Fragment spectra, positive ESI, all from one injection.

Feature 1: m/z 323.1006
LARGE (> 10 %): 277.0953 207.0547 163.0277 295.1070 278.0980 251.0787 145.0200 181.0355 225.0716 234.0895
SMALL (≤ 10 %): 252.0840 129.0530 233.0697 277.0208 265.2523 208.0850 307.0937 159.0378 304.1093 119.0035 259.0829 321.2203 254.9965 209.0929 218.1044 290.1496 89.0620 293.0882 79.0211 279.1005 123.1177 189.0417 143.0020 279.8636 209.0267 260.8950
Reads as metal adduct ion. Retention 1.1 min.

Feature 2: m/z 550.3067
LARGE (> 10 %): 371.2274 [C16H35O9+] 550.3003 [C22H48NO14+ precursor] 89.0612 133.0859 548.2662 176.0724 437.2345 [C20H37O10+] 438.2479 531.2044 532.2086
SMALL (≤ 10 %): 372.2320 222.0742 [C11H12NO4+] 548.1605 521.5189 547.1855 177.1174 134.0903 393.2116 83.0490 [C5H7O+] 283.1707 144.0697 315.0349 322.1327 427.1495 448.2445 545.8915 95.0874 369.7132 505.9998 344.8724 213.1629 373.2342 241.1128 415.0015 378.2475 389.1516
Best ion formula, uncertain: C22H48NO14+. Retention 1.7 min.

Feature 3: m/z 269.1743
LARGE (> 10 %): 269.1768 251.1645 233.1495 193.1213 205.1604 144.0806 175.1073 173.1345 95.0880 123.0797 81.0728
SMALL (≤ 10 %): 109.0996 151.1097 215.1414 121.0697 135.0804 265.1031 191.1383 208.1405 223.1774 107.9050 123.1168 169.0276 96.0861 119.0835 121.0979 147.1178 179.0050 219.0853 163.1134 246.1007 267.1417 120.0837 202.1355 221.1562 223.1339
Mass differences fit H2O to 251.1645, 3 H2O to 215.1414, C6H10O4 to 123.1168. Small ions: 144.0806 C10H10N+, 135.0804 C9H11O+, 123.1168 C9H15+. Formula: undetermined. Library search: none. Retention 1.7 min.

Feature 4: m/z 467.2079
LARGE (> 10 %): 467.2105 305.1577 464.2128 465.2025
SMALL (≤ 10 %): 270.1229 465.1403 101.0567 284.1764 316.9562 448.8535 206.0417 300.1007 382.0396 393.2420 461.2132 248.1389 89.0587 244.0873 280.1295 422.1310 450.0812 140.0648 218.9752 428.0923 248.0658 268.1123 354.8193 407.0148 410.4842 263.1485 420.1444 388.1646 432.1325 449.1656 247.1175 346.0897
Small ions: 89.0587 C4H9O2+. Commonly read as 89.0587 (polyethylene glycol unit), though other structures fit. Formula: undetermined. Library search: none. Retention 1.4 min.

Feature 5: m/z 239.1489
LARGE (> 10 %): 89.0596 [C4H9O2+] 133.0858 239.1486 [C10H23O6+ precursor] 177.1126 90.0622
SMALL (≤ 10 %): 195.1208 134.0865 107.0676 151.0947 196.1234 156.0514 176.1112 177.0799 227.0189 213.1934 175.0931 194.9967 166.9971 205.9209 178.1054 87.0408 214.9279 221.0116
[M+H]+ of C10H22O6; best candidate, uncertain: pentaethylene glycol, OCCOCCOCCOCCOCCO. This spectrum alone may not be enough to confirm it. Retention 1.1 min.
Structure candidates for C10H22O6 [M+H]+, most likely first: pentaethylene glycol, OCCOCCOCCOCCOCCO 0.57; something else 0.43

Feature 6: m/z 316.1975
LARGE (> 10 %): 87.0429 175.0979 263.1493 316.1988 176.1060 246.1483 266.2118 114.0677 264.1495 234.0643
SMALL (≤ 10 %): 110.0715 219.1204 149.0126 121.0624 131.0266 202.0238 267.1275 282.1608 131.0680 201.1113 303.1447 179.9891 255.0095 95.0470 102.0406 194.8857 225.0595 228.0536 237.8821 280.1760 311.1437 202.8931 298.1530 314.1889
Small ions: 87.0429 C4H7O2+. Formula: undetermined. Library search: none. Retention 1.3 min.

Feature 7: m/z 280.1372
LARGE (> 10 %): 116.0694 [C5H10NO2+] 136.0759 [C8H10NO+] 117.0734 137.0811 262.1069 145.0128 [C5H5O5+] 280.1361 [C11H22NO7+ precursor]
SMALL (≤ 10 %): 191.0875 154.9594 99.9861 111.9194 229.0079 277.9290 217.9213 243.9783 150.9709 119.9013 136.0553
Ion C11H22NO7+, likely [M+H]+ of C11H21NO7; structure open. A better scan would help confirm this. Retention 0.5 min.
Structure candidates for C11H21NO7 [M+H]+, most likely first: N-(1-Deoxy-1-fructosyl)valine, CC(C)C(NCC1(O)OC(CO)C(O)C1O)C(=O)O 0.16; CC(C)C(NCC(=O)C(O)C(O)C(O)CO)C(=O)O 0.09; N-(1-deoxy-fructopyranos-1-yl)-valine betaine, CC(C)C(NCC1(O)OCC(O)C(O)C1O)C(=O)O 0.07; CC(C)C(NC(C=O)C(O)C(O)C(O)CO)C(=O)O 0.05; something else 0.63

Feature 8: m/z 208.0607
LARGE (> 10 %): 162.0555 [C9H8NO2+ (CH2O2 lost)] 190.0484 [C10H8NO3+ (H2O lost)] 208.0597 [C10H10NO4+ precursor] 144.0459
SMALL (≤ 10 %): 163.0590 177.9724 189.1373 185.0049 184.9763 103.0415 107.0477 162.0142 191.0559
Ion C10H10NO4+, likely [M+H]+ of C10H9NO4; structure open. A better scan would help confirm this. Retention 1.3 min.
Structure candidates for C10H9NO4 [M+H]+, most likely first: 2-(6-hydroxy-2-oxo-1,3-dihydroindol-3-yl)acetic acid, O=C(O)CC1C(=O)Nc2cc(O)ccc21 0.11; 2-(7-hydroxy-2-oxo-1,3-dihydroindol-3-yl)acetic acid, O=C(O)CC1C(=O)Nc2c(O)cccc21 0.05; 2-(5-hydroxy-2-oxo-1,3-dihydroindol-3-yl)acetic acid, O=C(O)CC1C(=O)Nc2ccc(O)cc21 (in silico) 0.05; something else 0.79

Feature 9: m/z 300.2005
LARGE (> 10 %): 283.1745 [C12H27O7+ (NH3 lost)] 89.0599 [C4H9O2+] 133.0858 284.1769 177.1147
SMALL (≤ 10 %): 300.1981 [C12H30NO7+ precursor] 195.1210 265.1728 178.1137 90.0637 282.8752 285.1792 134.0874 157.1281
Likely Hexaethylene glycol, OCCOCCOCCOCCOCCOCCO (C12H26O7, [M+NH4]+). Retention 1.4 min.
Structure candidates for C12H26O7 [M+NH4]+, most likely first: Hexaethylene glycol, OCCOCCOCCOCCOCCOCCO 0.77; something else 0.23

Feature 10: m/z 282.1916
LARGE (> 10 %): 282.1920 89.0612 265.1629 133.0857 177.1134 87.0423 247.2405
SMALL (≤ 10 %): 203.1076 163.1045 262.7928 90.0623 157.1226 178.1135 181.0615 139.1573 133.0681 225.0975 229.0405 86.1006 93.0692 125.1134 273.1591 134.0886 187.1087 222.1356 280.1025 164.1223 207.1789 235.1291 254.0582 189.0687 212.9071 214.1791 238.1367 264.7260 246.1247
Best ion formula, uncertain: C12H28NO6+. Retention 1.7 min.

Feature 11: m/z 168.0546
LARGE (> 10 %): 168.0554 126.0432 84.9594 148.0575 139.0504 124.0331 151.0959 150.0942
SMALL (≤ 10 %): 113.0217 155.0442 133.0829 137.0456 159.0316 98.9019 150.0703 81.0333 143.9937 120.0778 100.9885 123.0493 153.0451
Mass differences fit C2H2O to 126.0432. Formula: undetermined. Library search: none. Retention 1.5 min.

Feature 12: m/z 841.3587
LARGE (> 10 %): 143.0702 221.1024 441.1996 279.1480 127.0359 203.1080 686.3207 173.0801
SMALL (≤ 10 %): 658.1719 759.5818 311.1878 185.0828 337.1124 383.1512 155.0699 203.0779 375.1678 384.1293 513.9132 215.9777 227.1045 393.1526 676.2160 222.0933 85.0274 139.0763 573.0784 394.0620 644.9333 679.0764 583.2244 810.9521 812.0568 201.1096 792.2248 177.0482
Small ions: 143.0702 C7H11O3+, 85.0274 C4H5O2+. Formula: undetermined. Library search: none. Retention 1.2 min.

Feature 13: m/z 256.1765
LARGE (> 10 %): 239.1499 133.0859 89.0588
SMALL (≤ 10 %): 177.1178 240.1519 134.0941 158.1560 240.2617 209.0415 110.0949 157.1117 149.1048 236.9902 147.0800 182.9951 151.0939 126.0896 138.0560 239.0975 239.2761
Mass differences fit NH3 to 239.1499. Formula: undetermined. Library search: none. Retention 1.0 min.

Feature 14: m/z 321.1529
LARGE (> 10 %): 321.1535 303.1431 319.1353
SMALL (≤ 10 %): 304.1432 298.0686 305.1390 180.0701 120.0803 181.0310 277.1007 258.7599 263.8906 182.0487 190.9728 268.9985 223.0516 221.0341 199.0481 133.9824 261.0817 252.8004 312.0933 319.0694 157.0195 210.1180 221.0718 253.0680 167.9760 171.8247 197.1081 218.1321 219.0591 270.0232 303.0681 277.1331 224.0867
Mass differences fit H2O to 303.1431. Small ions: 120.0803 C8H10N+. Formula: undetermined. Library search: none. Retention 1.3 min.

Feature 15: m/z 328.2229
LARGE (> 10 %): 116.0708 [C5H10NO2+] 86.0994 213.1580 [C11H21N2O2+] 133.0861 185.1629 103.0374 220.1205 215.1443 235.1183 [C13H17NO3+•] 187.1460 326.6531
SMALL (≤ 10 %): 191.0948 131.0680 210.1019 227.1021 [C10H15N2O4+] 87.0458 282.1537 141.0555 165.0255 137.0700 [C7H9N2O+] 177.1161 211.1056 300.8848 311.1338 284.9319 121.1019 [C9H13+] 217.0677 269.1587 285.1252 103.0745 [C5H11O2+] 143.0740 300.1773 116.9867 192.1137 196.0697 326.1665
Best ion formula, uncertain: C16H30N3O4+. Retention 1.5 min.
Structure candidates for C16H29N3O4 [M+H]+, most likely first: Ile-Val-Pro, CCC(C)C(N)C(=O)NC(C(=O)N1CCCC1C(=O)O)C(C)C 0.14; Leu-Val-Pro, CC(C)CC(N)C(=O)NC(C(=O)N1CCCC1C(=O)O)C(C)C 0.13; Val-Leu-Pro, CC(C)CC(NC(=O)C(N)C(C)C)C(=O)N1CCCC1C(=O)O 0.07; Val-Ile-Pro, CCC(C)C(NC(=O)C(N)C(C)C)C(=O)N1CCCC1C(=O)O 0.06; something else 0.60

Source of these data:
Organism: Homo sapiens
Instrument: maXis
Study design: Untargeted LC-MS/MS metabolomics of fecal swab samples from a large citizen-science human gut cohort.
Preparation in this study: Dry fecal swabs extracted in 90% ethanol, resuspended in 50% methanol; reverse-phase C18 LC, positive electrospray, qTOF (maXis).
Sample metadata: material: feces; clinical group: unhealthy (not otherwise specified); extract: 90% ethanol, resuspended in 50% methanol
Study: AmericanGut3K dataset
